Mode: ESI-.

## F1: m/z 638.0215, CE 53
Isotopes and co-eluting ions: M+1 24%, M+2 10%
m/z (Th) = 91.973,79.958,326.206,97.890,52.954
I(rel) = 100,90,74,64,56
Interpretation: Likely inorganic or metal-containing ion. RT 284 s.

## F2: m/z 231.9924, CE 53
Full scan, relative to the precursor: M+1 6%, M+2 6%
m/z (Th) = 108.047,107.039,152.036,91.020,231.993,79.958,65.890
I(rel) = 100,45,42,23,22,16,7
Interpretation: Ion C7H6NO6S-, likely [M-H]- of C7H7NO6S; structure open. RT 274 s.
Peak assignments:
107.039 C6H5NO-•
152.036 C7H6NO3-
231.993 C7H6NO6S- precursor
Possible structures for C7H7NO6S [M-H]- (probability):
Nc1cc(C(=O)O)ccc1OS(=O)(=O)O (in silico) 6%
3-amino-2-hydroxy-5-sulfobenzoic acid, Nc1cc(S(=O)(=O)O)cc(C(=O)O)c1O 6%
Nc1ccc(C(=O)O)cc1OS(=O)(=O)O (in silico) 6%
other 82%

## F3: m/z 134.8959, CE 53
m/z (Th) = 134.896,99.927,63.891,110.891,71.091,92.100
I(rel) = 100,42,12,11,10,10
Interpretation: Likely inorganic or metal-containing ion. RT 280 s.

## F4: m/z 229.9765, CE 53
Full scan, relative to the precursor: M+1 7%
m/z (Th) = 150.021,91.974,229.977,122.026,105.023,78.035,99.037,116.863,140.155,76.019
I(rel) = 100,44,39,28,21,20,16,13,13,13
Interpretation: Tentative composition C7H4NO6S-. RT 277 s.
Peak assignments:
78.035 C5H4N-
122.026 C6H4NO2-
150.021 C7H4NO3-
229.977 C7H4NO6S- precursor
Possible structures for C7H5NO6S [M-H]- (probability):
O=S(=O)(O)Oc1ccc2oc(O)nc2c1 (in silico) 7%
O=c1[nH]c2ccc(OS(=O)(=O)O)cc2o1 (in silico) 5%
other 88%

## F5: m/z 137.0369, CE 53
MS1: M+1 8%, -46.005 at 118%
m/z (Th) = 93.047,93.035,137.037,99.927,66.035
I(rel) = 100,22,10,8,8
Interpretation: Tentative composition C6H5N2O2-. RT 287 s.
Peak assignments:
66.035 C4H4N-
93.047 C5H5N2-
137.037 C6H5N2O2- precursor

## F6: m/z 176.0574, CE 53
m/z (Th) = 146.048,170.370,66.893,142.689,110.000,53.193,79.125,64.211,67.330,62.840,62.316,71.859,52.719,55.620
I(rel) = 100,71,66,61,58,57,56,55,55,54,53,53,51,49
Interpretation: Tentative composition C7H6N5O-. Much of the strong signal is not assigned to this ion. The spectrum may be mixed. RT 268 s.

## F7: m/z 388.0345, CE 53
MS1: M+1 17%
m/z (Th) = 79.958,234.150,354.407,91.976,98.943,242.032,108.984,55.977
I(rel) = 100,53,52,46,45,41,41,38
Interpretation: Likely inorganic or metal-containing ion. RT 277 s.

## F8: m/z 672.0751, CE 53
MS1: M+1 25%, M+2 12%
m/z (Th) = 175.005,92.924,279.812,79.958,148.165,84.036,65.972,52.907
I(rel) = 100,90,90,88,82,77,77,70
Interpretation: Likely inorganic or metal-containing ion. RT 293 s.

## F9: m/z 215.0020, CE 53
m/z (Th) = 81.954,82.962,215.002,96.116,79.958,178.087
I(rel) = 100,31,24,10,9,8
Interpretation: Likely inorganic or metal-containing ion. RT 277 s.

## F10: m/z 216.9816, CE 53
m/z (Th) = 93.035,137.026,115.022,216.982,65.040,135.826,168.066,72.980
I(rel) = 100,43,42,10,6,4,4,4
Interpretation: Tentative composition C7H5O6S-. Likely class: Organic sulfuric acids and derivatives. The spectrum may be mixed. RT 270 s.
Peak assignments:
65.040 C5H5-
93.035 C6H5O-
137.026 C7H5O3-
216.982 C7H5O6S- precursor

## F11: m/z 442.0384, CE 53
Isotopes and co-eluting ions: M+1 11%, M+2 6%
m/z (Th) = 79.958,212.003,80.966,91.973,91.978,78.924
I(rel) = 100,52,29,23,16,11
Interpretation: Likely inorganic or metal-containing ion. RT 274 s.

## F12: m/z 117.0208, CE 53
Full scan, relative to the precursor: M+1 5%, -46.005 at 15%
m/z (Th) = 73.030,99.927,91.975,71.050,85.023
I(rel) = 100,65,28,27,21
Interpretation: No confident formula. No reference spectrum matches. RT 273 s.

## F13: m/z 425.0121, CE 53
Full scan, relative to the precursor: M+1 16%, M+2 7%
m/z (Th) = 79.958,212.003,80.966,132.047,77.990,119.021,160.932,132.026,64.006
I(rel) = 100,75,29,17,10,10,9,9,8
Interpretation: Tentative composition C16H13N2O8S2-. RT 270 s.
Peak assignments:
80.966 HO3S-
212.003 C8H6NO4S-

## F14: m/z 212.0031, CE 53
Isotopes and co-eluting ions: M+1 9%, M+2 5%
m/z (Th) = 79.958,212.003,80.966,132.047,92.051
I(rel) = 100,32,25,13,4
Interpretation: [M-H]- of C8H7NO4S; best candidate, uncertain: Indoxyl sulfate, O=S(=O)(O)Oc1c[nH]c2ccccc12. RT 273 s.
Peak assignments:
80.966 HO3S-
132.047 C8H6NO-
212.003 C8H6NO4S- precursor
Possible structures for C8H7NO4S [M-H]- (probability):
Indoxyl sulfate, O=S(=O)(O)Oc1c[nH]c2ccccc12 64%
O=S(=O)(O)Oc1ccc2[nH]ccc2c1 (in silico) 3%
other 33%

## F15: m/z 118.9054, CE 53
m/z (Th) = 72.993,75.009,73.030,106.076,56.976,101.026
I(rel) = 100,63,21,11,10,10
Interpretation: No confident formula. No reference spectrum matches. The spectrum may be mixed. RT 284 s.

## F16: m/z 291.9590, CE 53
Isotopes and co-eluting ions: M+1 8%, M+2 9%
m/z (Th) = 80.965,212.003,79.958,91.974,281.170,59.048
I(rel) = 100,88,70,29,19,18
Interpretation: Likely inorganic or metal-containing ion. RT 274 s.

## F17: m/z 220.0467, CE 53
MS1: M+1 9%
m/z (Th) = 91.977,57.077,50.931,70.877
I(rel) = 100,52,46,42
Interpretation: Likely inorganic or metal-containing ion. RT 271 s.

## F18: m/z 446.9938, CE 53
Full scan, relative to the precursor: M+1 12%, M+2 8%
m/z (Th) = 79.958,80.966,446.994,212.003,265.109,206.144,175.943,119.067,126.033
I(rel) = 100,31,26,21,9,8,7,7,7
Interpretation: Likely inorganic or metal-containing ion. RT 271 s.

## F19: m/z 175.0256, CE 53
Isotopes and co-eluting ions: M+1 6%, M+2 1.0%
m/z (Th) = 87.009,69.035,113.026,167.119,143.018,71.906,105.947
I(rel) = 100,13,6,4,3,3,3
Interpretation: Possibly a dimer of the ion at 87.009. No confident formula. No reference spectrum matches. RT 283 s.

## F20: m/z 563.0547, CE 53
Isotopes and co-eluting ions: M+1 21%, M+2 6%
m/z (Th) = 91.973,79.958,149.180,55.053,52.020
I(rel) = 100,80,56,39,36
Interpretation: Likely inorganic or metal-containing ion. This scan alone may not settle the call. RT 284 s.

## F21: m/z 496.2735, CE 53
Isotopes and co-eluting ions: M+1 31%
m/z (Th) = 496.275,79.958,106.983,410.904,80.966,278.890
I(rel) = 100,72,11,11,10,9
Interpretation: Ion C26H42NO6S-, likely [M-H]- of C26H43NO6S; structure open. RT 287 s.
Peak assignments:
80.966 HO3S-
496.275 C26H42NO6S- precursor
Possible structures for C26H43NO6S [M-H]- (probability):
O=C(CCCCCCCCCCCCCCCCc1ccc2c(c1)OCO2)NCCS(=O)(=O)O (in silico) 10%
other 90%

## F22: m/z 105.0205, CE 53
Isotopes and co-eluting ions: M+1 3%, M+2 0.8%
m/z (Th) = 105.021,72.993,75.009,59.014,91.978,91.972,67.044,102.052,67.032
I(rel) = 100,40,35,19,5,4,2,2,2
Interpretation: No confident formula. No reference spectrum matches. RT 283 s.

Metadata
Organism or sample type: Rattus norvegicus
MS platform: Thermo Q Exactive Orbitrap
Study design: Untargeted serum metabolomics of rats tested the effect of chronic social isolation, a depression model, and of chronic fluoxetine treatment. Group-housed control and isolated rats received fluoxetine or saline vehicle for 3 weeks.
Treatment: fluoxetine
Dose: 15 mg/kg/day
Health: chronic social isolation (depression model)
Material: serum
Time: 3 weeks treatment
Project: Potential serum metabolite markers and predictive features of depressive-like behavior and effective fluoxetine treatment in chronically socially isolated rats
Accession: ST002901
